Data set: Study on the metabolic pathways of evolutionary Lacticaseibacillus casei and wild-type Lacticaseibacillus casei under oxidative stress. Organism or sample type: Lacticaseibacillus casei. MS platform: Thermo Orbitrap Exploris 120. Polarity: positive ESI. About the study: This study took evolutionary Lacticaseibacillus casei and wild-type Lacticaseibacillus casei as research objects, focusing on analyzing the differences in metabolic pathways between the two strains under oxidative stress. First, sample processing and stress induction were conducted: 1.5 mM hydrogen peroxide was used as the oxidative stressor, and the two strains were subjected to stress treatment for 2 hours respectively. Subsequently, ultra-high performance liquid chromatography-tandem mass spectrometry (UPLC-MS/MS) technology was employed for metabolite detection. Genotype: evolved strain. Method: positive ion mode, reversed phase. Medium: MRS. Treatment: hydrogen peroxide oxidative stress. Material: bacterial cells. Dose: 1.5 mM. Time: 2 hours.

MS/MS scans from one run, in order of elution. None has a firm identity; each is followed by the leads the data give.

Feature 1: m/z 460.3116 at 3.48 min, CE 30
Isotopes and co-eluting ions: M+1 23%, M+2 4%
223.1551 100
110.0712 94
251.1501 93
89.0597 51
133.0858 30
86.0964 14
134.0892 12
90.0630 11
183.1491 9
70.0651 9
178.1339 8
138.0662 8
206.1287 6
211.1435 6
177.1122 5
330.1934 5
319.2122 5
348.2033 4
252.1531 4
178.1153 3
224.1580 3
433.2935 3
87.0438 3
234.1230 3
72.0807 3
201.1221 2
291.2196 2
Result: Ion formula probably C20H46NO10+. This scan alone may not settle the call.

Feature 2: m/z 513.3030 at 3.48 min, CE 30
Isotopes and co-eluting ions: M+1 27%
229.1544 100 C11H21N2O3+
70.0651 38 C4H8N+
186.0871 36 C7H12N3O3+
72.0807 35 C4H10N+
285.1556 21 C12H21N4O4+
158.0923 14 C6H12N3O2+
226.1185 9 C10H16N3O3+
268.1291 9 C12H18N3O4+
86.0964 8 C5H12N+
267.1453 5 C12H19N4O3+
155.0811 4
215.1390 3
183.1490 3
230.1571 3
Result: Ion formula probably C23H41N6O7+. Confidence 0.59.

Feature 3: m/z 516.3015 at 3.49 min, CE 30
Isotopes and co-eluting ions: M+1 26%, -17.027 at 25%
89.0596 100 C4H9O2+
133.0858 58 C6H13O3+
99.0440 31 C5H7O2+
87.0440 26 C4H7O2+
155.0701 25 C8H11O3+
111.0440 20 C6H7O2+
69.0335 11 C4H5O+
173.0805 11 C8H13O4+
129.0546 9 C6H9O3+
177.1123 9 C8H17O4+
261.1328 9 C12H21O6+
217.1069 8 C10H17O5+
125.0597 7 C7H9O2+
70.0651 7
73.0284 6 C3H5O2+
131.0701 6 C6H11O3+
83.0492 6 C5H7O+
107.0702 5 C4H11O3+
199.0962 4 C10H15O4+
137.0596 4
86.0964 3
95.0491 3
175.0963 3
113.0595 3
81.0335 3
143.0701 3
101.0595 2
151.0967 2
243.1223 2
73.0647 2
72.0809 2
305.1590 2
117.0905 2
85.0284 2
Result: Ion formula probably C22H46NO12+. Confidence 0.69.
Structure candidates for C22H42O12 [M+NH4]+, most likely first: 0.28 OCCOCCOCCOCCOC1COC2C(OCCOCCOCCOCCO)COC12 | 0.06 O=C(CCCCC(=O)OCCOCCOCCOCCO)OCCOCCOCCOCCO | 0.03 OCCOCCOCCOCCOCCOC1COC2C(OCCOCCOCCO)COC12 (in silico) | 0.63 other
